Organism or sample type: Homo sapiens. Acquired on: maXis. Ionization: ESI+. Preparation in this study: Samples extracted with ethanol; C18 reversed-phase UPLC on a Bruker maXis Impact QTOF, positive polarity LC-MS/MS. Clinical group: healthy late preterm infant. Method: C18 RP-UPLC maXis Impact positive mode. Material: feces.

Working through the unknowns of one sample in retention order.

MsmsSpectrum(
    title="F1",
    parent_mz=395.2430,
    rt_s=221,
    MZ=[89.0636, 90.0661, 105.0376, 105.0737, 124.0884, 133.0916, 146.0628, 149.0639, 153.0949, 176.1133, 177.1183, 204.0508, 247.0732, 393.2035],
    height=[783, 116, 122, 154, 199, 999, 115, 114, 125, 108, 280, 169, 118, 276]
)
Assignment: Formula: undetermined. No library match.

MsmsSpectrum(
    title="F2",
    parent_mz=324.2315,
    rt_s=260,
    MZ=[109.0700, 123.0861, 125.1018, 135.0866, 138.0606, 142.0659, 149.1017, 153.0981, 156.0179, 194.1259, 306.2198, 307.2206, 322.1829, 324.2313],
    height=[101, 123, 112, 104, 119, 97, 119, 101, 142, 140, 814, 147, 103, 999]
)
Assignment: Losses from the precursor: H2O to 306.2198. Ranked ion formulas (unconfirmed): C22H30NO+ (22% of fragment height). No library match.

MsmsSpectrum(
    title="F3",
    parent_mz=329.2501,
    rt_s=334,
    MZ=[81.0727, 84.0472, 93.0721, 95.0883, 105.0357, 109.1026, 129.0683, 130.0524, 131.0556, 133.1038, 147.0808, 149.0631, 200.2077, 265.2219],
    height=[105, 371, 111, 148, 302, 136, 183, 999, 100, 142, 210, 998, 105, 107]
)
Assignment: Losses from the precursor: C5H7NO3 to 200.2077. Fragments with one fitting formula: 109.1026 C8H13+, 93.0721 C7H9+. Formula: undetermined. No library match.

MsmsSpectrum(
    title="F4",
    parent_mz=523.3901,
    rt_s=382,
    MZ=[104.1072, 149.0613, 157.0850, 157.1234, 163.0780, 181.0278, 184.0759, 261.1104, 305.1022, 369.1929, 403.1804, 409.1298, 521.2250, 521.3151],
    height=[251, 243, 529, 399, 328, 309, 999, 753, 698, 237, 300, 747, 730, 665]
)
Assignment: Fragments with one fitting formula: 104.1072 C5H14NO+. Formula: undetermined. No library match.
